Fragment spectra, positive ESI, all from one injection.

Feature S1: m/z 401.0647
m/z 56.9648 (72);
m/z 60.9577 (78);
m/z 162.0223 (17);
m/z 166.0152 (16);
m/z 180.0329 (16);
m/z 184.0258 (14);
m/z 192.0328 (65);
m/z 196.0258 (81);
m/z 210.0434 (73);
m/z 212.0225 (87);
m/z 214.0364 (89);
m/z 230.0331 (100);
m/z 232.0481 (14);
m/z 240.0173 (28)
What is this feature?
No confident formula. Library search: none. Energy setting: 60.

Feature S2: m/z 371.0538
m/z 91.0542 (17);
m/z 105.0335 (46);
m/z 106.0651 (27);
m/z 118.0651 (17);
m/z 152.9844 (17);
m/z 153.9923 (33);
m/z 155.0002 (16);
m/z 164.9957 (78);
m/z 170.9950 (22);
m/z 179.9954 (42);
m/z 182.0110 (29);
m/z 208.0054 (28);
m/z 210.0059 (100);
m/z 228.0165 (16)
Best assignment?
Probably not a sample metabolite as such: iron adduct ion, FeC13H19N2O7+. Estimated probability 0.74. Energy setting: 50.

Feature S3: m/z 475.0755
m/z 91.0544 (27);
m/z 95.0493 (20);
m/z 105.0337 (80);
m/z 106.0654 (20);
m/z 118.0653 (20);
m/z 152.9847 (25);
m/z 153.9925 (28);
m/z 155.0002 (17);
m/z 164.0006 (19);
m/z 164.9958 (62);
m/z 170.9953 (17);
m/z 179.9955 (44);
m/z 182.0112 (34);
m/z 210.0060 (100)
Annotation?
Fragments with one fitting formula: 118.0653 C8H8N+, 106.0654 C7H8N+, 95.0493 C6H7O+, 91.0544 C7H7+. No confident formula. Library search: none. Energy setting: 60.

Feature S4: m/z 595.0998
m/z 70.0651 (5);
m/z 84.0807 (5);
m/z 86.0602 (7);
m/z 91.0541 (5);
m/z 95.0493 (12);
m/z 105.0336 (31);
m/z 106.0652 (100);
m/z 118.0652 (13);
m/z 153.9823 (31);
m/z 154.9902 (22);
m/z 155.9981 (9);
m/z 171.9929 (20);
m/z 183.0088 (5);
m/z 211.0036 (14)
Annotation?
Fragments with one fitting formula: 118.0652 C8H8N+, 106.0652 C7H8N+, 95.0493 C6H7O+, 91.0541 C7H7+, 86.0602 C4H8NO+. No confident formula. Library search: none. Energy setting: 80.

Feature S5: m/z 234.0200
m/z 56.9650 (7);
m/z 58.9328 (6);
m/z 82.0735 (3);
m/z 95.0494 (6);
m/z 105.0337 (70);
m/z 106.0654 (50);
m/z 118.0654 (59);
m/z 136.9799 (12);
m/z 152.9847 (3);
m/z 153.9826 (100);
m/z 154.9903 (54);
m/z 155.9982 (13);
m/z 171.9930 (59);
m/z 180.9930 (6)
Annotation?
Ranked ion formulas (unconfirmed): C8H10Cl2N3O+, score 0.49. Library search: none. Energy setting: 50.

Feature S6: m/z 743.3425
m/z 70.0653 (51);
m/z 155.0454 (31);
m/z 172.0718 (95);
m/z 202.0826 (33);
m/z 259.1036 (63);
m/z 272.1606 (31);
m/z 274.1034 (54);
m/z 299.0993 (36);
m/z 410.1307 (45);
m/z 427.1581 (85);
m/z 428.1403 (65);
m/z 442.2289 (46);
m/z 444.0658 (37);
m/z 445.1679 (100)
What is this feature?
Fragments with one fitting formula: 172.0718 C6H10N3O3+, 155.0454 C6H7N2O3+, 70.0653 C4H8N+. No confident formula. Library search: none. Energy setting: 20.

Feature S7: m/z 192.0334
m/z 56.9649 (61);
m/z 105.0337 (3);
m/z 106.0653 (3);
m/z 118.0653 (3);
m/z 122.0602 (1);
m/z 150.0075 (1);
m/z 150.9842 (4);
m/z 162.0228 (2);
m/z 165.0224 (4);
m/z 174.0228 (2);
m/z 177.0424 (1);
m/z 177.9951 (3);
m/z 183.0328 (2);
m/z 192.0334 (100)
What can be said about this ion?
Probably not a sample metabolite as such: calcium adduct ion, CaC5H13N2OCl+. Estimated probability 0.53. Energy setting: 30.

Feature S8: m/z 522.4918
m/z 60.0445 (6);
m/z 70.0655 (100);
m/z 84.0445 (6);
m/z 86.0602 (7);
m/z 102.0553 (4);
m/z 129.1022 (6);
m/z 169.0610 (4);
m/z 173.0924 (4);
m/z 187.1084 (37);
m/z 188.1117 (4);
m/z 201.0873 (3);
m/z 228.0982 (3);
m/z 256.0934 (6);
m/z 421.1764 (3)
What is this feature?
Fragments with one fitting formula: 129.1022 C6H13N2O+, 86.0602 C4H8NO+, 84.0445 C4H6NO+, 70.0655 C4H8N+, 60.0445 C2H6NO+. No confident formula. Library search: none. Energy setting: 25.

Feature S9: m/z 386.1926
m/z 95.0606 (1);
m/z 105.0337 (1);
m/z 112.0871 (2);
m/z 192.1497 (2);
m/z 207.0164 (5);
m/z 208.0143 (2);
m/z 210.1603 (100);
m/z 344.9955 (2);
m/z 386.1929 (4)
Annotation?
Likely formula C17H27N3O7 ([M+H]+, ion C17H28N3O7+). Likely class: Organooxygen compounds. Estimated probability 0.77. Energy setting: 20.
Peak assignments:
  210.1603 C11H20N3O+ (C6H8O6 lost)
  386.1929 C17H28N3O7+ (precursor)
Possible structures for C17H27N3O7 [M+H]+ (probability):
  CCCCCC(=O)NCCc1cncn1C1OC(C(=O)O)C(O)C(O)C1O (in silico) 0.21
  something else 0.79

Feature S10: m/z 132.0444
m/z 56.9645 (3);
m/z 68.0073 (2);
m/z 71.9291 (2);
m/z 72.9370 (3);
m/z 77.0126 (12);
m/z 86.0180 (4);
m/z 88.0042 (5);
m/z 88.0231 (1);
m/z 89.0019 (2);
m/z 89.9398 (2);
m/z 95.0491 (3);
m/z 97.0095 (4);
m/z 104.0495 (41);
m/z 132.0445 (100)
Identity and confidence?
Best ion formula, uncertain: C8H6NO+. This spectrum alone may not be enough to confirm it. Estimated probability 0.84. Energy setting: 25.
Peak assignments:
  104.0495 C7H6N+ (CO lost)
  132.0445 C8H6NO+ (precursor)
Possible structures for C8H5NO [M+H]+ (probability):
  4-cyanobenzaldehyde, N#Cc1ccc(C=O)cc1 0.07
  indol-5-one, O=C1C=CC2=NC=CC2=C1 0.03
  something else 0.90

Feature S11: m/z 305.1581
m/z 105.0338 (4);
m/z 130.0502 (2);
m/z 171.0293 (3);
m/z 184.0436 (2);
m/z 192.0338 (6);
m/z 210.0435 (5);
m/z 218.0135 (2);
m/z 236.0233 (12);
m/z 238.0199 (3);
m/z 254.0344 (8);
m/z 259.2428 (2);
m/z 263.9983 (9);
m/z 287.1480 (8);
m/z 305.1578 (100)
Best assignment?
Losses from the precursor: H2O to 287.1480. Fragments with one fitting formula: 130.0502 C5H8NO3+. No confident formula. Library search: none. Energy setting: 25.

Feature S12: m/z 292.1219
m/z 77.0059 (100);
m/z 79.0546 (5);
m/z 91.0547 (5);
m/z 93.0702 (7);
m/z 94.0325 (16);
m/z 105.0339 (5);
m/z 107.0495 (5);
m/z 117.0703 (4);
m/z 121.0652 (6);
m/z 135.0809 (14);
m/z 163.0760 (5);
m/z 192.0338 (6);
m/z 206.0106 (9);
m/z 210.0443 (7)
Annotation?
Ranked ion formulas (unconfirmed): C12H22NO5S+, score 0.69. The first would be C12H21NO5S as [M+H]+. If C12H22NO5S+: assigned ions: 210.0443 C6H12NO5S+, 192.0338 C6H10NO4S+, 163.0760 C10H11O2+, 135.0809 C9H11O+, 121.0652 C8H9O+, 117.0703 C9H9+, 107.0495 C7H7O+, 105.0339 C7H5O+, 94.0325 C2H8NOS+, 93.0702 C7H9+, 91.0547 C7H7+, 79.0546 C6H7+, 77.0059 C2H5OS+. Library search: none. Energy setting: 40.

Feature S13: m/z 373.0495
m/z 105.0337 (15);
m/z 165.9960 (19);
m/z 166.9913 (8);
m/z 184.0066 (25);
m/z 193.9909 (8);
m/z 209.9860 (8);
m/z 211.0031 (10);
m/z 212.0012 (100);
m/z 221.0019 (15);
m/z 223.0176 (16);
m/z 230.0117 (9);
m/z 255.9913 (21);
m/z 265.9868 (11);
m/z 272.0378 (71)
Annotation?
Ranked ion formulas (unconfirmed): C17H13N2O6S+, score 0.86. The first would be C17H12N2O6S as [M+H]+. If C17H13N2O6S+: peaks explained: 272.0378 C14H10NO3S+, 255.9913 C9H6NO6S+, 230.0117 C8H8NO5S+, 223.0176 C9H7N2O3S+, 221.0019 C9H5N2O3S+, 212.0012 C8H6NO4S+, 184.0066 C7H6NO3S+, 165.9960 C7H4NO2S+, 105.0337 C7H5O+. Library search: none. Energy setting: 30.

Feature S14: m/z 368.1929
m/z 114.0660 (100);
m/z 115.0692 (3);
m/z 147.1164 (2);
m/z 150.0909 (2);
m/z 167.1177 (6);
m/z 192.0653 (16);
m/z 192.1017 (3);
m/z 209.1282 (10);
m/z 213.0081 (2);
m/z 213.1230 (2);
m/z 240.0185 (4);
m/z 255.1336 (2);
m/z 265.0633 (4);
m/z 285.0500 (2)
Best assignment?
Fragments with one fitting formula: 167.1177 C9H15N2O+, 114.0660 C4H8N3O+. Ranked ion formulas (unconfirmed): C16H26N5O5+, score 0.09. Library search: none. Energy setting: 30.

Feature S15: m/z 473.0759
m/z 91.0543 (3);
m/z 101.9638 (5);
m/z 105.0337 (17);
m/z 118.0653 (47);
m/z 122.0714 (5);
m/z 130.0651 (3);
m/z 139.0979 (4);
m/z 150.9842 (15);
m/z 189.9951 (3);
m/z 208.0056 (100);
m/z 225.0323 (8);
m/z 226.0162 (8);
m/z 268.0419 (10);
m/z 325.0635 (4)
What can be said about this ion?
Fragments with one fitting formula: 122.0714 C6H8N3+, 118.0653 C8H8N+. No confident formula. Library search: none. Energy setting: 50.

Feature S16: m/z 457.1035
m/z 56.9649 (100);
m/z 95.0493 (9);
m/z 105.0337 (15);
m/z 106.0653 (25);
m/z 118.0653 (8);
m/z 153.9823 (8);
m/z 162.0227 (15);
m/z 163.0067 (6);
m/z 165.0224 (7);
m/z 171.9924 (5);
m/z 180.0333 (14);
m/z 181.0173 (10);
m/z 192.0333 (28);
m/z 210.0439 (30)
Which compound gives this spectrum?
Fragments with one fitting formula: 118.0653 C8H8N+, 106.0653 C7H8N+, 95.0493 C6H7O+. No confident formula. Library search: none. Energy setting: 80.

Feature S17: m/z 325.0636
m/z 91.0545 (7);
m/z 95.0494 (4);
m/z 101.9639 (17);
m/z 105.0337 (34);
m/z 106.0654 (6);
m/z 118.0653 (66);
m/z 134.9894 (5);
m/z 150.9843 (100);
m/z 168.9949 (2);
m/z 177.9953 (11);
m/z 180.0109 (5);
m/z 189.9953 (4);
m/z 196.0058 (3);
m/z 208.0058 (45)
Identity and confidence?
Fragments with one fitting formula: 118.0653 C8H8N+, 106.0654 C7H8N+, 91.0545 C7H7+. No confident formula. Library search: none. Energy setting: 50.

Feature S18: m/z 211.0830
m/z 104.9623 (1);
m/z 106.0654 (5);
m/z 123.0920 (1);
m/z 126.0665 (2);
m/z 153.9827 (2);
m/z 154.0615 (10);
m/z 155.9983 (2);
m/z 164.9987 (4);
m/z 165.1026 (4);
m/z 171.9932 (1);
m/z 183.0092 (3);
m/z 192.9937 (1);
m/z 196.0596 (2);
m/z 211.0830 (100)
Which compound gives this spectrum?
Tentatively 1,3,7-trimethyluric acid, Cn1c(=O)c2c(nc(O)n2C)n(C)c1=O or a related isomer (C8H10N4O3, [M+H]+). Likely class: Imidazopyrimidines. Estimated probability 0.67. Energy setting: 20.
Peak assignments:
  106.0654 C7H8N+ (CH3N3O3 lost)
  123.0920 C7H11N2+ (CN2O3 lost)
  126.0665 C5H8N3O+ (C3H3NO2 lost)
  154.0615 C6H8N3O2+ (C2H3NO lost)
  196.0596 C7H8N4O3+•
  211.0830 C8H11N4O3+ (precursor)
Possible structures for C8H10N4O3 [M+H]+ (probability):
  1,3,7-trimethyluric acid, Cn1c(=O)c2c(nc(O)n2C)n(C)c1=O 0.44
  1,3,9-trimethyluric acid, Cn1c(=O)c2[nH]c(=O)n(C)c2n(C)c1=O 0.13
  1,7,9-trimethyl-3H-purine-2,6,8-trione, Cn1c(=O)[nH]c2c(c1=O)n(C)c(=O)n2C 0.06
  something else 0.37

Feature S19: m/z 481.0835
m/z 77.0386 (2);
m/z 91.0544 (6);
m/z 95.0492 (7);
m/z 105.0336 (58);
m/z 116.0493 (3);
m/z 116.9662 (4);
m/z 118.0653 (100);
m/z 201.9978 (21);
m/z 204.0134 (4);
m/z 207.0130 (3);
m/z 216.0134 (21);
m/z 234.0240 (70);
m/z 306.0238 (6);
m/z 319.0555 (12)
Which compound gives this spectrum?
Fragments with one fitting formula: 118.0653 C8H8N+, 95.0492 C6H7O+, 91.0544 C7H7+. No confident formula. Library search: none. Energy setting: 60.

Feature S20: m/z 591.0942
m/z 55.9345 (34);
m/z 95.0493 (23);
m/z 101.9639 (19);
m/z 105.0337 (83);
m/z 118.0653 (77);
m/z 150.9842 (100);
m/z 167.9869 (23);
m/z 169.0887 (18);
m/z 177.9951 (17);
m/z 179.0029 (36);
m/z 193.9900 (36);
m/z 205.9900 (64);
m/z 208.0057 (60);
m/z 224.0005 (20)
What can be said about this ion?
Fragments with one fitting formula: 118.0653 C8H8N+, 95.0493 C6H7O+. No confident formula. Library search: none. Energy setting: 80.

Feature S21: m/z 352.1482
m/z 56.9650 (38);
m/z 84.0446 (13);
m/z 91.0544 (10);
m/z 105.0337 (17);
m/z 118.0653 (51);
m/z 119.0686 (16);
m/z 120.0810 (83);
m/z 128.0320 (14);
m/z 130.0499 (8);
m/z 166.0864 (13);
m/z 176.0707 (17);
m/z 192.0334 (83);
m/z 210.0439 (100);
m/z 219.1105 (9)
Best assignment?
Ion formula C14H23N3NaO6+; adduct and structure open. A better scan would help confirm this. Energy setting: 50.

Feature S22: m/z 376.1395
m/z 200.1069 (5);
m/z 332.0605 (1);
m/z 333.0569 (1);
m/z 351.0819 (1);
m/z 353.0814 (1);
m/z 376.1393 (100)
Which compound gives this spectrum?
Best ion formula, uncertain: C19H22NO7+. Estimated probability 0.90. Energy setting: 10.
Peak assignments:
  200.1069 C13H14NO+ (C6H8O6 lost)
  376.1393 C19H22NO7+ (precursor)

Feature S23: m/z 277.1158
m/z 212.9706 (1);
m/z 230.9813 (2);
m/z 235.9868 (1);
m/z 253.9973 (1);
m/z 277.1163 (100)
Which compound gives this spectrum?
Best ion formula, uncertain: C12H18N2NaO4+. Another ion of the same compound would help confirm this. Energy setting: 10.

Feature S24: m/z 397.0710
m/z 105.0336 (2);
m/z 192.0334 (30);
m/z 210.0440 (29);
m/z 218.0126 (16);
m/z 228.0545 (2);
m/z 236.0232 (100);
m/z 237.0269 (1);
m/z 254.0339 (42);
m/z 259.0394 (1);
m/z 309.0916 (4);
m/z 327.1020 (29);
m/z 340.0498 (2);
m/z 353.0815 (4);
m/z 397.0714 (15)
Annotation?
Ranked ion formulas (unconfirmed): C16H17N2O8S+, score 0.13. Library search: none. Energy setting: 25.

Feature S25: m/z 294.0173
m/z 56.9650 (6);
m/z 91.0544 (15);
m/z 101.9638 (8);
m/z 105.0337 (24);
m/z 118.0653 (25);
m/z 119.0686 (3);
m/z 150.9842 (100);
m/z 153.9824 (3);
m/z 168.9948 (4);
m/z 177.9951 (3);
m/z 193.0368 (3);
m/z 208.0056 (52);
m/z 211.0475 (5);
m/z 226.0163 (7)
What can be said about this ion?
Fragments with one fitting formula: 118.0653 C8H8N+, 91.0544 C7H7+. No confident formula. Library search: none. Energy setting: 50.

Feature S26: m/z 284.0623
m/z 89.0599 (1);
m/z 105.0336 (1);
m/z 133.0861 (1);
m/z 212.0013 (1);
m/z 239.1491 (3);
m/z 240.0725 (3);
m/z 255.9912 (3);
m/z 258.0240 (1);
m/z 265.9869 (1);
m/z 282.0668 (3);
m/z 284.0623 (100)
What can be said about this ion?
Losses from the precursor: CO2 to 240.0725. No confident formula. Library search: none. Energy setting: 10.

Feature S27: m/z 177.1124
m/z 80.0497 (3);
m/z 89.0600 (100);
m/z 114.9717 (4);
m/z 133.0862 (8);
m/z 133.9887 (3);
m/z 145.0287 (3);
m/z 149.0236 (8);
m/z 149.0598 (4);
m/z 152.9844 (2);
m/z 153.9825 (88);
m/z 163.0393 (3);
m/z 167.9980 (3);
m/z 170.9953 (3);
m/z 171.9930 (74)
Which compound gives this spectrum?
The ion at 89.0600 would be the monomer if this is a proton-bound dimer. Fragments with one fitting formula: 133.0862 C6H13O3+, 89.0600 C4H9O2+. No confident formula. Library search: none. Energy setting: 20.

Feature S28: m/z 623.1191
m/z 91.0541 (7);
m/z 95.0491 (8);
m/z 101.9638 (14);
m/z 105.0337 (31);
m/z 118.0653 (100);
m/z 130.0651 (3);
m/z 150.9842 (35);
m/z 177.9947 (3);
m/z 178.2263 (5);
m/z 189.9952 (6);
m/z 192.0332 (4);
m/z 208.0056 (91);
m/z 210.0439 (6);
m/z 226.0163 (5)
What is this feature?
Fragments with one fitting formula: 118.0653 C8H8N+, 95.0491 C6H7O+, 91.0541 C7H7+. No confident formula. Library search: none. Energy setting: 60.

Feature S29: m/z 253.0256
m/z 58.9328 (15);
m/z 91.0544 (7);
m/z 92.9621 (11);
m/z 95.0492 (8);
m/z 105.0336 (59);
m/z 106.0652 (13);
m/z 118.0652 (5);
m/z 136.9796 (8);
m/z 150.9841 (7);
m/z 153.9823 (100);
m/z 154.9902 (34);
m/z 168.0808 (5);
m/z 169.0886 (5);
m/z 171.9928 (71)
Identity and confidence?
Fragments with one fitting formula: 95.0492 C6H7O+, 91.0544 C7H7+. Ranked ion formulas (unconfirmed): C7H11Cl2N4O2+, score 0.19. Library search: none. Energy setting: 60.

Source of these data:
Species named by the depositors: Homo sapiens
Study: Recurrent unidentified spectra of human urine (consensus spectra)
